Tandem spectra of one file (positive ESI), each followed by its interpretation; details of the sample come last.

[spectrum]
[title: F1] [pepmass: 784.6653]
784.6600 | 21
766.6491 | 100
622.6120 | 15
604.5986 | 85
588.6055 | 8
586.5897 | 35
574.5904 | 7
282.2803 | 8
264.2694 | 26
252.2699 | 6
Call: Ion formula C46H90NO8+; adduct and structure open. Confidence 1.00. Elutes at 475 s.
Annotated peaks: 784.6600 C46H90NO8+ precursor; 622.6120 C40H80NO3+; 604.5986 C40H78NO2+; 588.6055 C40H78NO+; 586.5897 C40H76NO+; 574.5904 C39H76NO+; 282.2803 C18H36NO+; 264.2694 C18H34N+; 252.2699 C17H34N+

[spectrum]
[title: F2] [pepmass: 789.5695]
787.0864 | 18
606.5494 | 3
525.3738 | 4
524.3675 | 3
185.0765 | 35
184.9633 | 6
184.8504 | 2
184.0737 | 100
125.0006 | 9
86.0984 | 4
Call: Best ion formula, uncertain: C42H82N2O9P+. Confidence 0.82. Elutes at 449 s.
Annotated peaks: 184.0737 C5H15NO4P+; 125.0006 C2H6O4P+

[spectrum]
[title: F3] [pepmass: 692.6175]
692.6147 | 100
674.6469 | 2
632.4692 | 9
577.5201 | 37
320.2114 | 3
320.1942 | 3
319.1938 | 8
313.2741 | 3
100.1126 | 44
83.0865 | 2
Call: Best ion formula, uncertain: C43H82NO5+. Confidence 0.65. Elutes at 459 s.
Annotated peaks: 692.6147 C43H82NO5+ precursor; 577.5201 C37H69O4+; 313.2741 C19H37O3+; 100.1126 C6H14N+; 83.0865 C6H11+

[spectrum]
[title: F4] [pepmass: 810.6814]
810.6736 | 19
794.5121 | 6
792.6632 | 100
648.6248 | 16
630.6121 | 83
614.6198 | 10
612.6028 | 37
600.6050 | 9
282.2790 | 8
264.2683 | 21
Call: Ion formula C48H92NO8+; adduct and structure open. Class: Sphingolipids. Confidence 1.00. Elutes at 477 s.
Annotated peaks: 810.6736 C48H92NO8+ precursor; 648.6248 C42H82NO3+; 630.6121 C46H78+•; 614.6198 C42H80NO+; 600.6050 C41H78NO+; 282.2790 C18H36NO+; 264.2683 C18H34N+

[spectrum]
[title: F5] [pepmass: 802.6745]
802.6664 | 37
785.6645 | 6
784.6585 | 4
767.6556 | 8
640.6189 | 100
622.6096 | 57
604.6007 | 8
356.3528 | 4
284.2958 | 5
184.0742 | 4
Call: Likely the lipid HexCer 40:0;O3 (C46H91NO9, [M+H]+). Confidence 0.80. Elutes at 477 s.
Annotated peaks: 640.6189 C44H80O2+•; 622.6096 C40H80NO3+; 604.6007 C40H78NO2+; 356.3528 C22H46NO2+; 284.2958 C18H38NO+

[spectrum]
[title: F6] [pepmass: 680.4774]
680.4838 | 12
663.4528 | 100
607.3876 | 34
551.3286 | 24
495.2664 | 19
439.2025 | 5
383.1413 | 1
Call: [M+NH4]+ of C42H63O4P, probably Tris(2,4-di-tert-butylphenyl)phosphate, CC(C)(C)c1ccc(OP(=O)(Oc2ccc(C(C)(C)C)cc2C(C)(C)C)Oc2ccc(C(C)(C)C)cc2C(C)(C)C)c(C(C)(C)C)c1. Class: Organic phosphoric acids and derivatives. Confidence 0.73. Elutes at 464 s.
Structure candidates for C42H63O4P [M+NH4]+, most likely first: 0.73 Tris(2,4-di-tert-butylphenyl)phosphate, CC(C)(C)c1ccc(OP(=O)(Oc2ccc(C(C)(C)C)cc2C(C)(C)C)Oc2ccc(C(C)(C)C)cc2C(C)(C)C)c(C(C)(C)C)c1; 0.04 tris(3,5-ditert-butylphenyl) phosphate, CC(C)(C)c1cc(OP(=O)(Oc2cc(C(C)(C)C)cc(C(C)(C)C)c2)Oc2cc(C(C)(C)C)cc(C(C)(C)C)c2)cc(C(C)(C)C)c1; 0.23 other
Annotated peaks: 680.4838 C42H67NO4P+ precursor; 663.4528 C42H64O4P+ loss of NH3; 607.3876 C38H56O4P+ loss of C4H11N; 551.3286 C34H48O4P+; 495.2664 C30H40O4P+; 439.2025 C26H32O4P+

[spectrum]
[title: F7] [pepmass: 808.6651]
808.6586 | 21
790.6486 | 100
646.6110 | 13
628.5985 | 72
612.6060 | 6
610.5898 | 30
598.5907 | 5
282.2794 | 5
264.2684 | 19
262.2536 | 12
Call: Ion formula C48H90NO8+; adduct and structure open. Confidence 1.00. Elutes at 453 s.
Annotated peaks: 808.6586 C48H90NO8+ precursor; 646.6110 C42H80NO3+; 612.6060 C42H78NO+; 598.5907 C41H76NO+; 282.2794 C18H36NO+; 264.2684 C18H34N+; 262.2536 C18H32N+

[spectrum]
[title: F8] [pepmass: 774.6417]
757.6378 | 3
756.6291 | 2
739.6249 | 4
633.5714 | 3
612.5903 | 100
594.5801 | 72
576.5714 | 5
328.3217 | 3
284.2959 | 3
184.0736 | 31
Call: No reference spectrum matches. Formula: undetermined. Mass differences fit C6H10O5 to 612.5903, C6H12O6 to 594.5801. Elutes at 449 s.

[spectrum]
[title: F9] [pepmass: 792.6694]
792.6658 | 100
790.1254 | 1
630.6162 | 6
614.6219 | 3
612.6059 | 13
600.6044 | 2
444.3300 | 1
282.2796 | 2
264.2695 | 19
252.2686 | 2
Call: A weak lead: HexCer 42:2;O2, C48H91NO8, [M+H-H2O]+. Confidence 0.60. Elutes at 477 s.
Annotated peaks: 792.6658 C48H90NO7+ precursor; 630.6162 C42H80NO2+; 614.6219 C42H80NO+; 612.6059 C42H78NO+; 600.6044 C41H78NO+; 282.2796 C18H36NO+; 264.2695 C18H34N+; 252.2686 C17H34N+

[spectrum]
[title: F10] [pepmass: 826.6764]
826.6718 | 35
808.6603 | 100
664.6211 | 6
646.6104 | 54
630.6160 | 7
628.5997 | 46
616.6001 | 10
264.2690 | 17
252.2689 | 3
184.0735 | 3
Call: Ion formula C48H92NO9+; adduct and structure open. Confidence 1.00. Elutes at 470 s.
Annotated peaks: 826.6718 C48H92NO9+ precursor; 664.6211 C42H82NO4+; 646.6104 C42H80NO3+; 630.6160 C42H80NO2+; 616.6001 C41H78NO2+; 264.2690 C18H34N+

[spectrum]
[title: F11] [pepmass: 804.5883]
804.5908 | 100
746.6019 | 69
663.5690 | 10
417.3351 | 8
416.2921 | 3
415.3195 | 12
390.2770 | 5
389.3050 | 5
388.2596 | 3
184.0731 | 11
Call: Ion formula C47H83NO7P+; adduct and structure open. A better scan would help confirm this. Elutes at 446 s.

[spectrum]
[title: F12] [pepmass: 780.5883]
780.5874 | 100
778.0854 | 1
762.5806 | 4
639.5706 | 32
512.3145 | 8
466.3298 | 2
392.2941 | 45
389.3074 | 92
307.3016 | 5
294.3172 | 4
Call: A weak lead: PE O-40:5, C45H82NO7P, [M+H]+. Confidence 0.52. Elutes at 467 s.
Annotated peaks: 780.5874 C45H83NO7P+ precursor; 639.5706 C43H75O3+; 512.3145 C27H47NO6P+; 307.3016 C21H39O+; 294.3172 C20H40N+

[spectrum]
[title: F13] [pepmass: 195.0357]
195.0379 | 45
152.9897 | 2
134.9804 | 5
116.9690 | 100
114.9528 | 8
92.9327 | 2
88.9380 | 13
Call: Likely inorganic or metal-containing ion. Confidence 0.80. Elutes at 461 s.

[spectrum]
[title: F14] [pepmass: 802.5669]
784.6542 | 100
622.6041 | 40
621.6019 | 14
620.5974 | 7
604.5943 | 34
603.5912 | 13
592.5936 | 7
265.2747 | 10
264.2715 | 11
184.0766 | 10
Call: Ion formula C45H82NNaO7P+; adduct and structure open. This ion alone may not settle the call. Elutes at 468 s.

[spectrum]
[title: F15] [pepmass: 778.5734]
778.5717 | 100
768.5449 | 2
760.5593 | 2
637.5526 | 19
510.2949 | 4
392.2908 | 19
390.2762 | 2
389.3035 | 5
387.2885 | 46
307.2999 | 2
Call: A weak lead: PE O-40:6, C45H80NO7P, [M+H]+. Confidence 0.55. Elutes at 449 s.
Annotated peaks: 778.5717 C45H81NO7P+ precursor; 510.2949 C27H45NO6P+; 392.2908 C20H43NO4P+; 389.3035 C25H41O3+; 387.2885 C25H39O3+

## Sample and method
Sample origin: Mus musculus
Study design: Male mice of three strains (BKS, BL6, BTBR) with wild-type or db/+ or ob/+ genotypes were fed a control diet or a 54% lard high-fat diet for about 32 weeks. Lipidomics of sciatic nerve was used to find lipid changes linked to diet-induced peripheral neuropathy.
This injection: material: sciatic nerve; genotype: wild type; strain: BL6 (C57BL/6J); method: QTOF positive mode; time: 36 weeks of age; treatment: high-fat diet (54% kcal lard)
Study: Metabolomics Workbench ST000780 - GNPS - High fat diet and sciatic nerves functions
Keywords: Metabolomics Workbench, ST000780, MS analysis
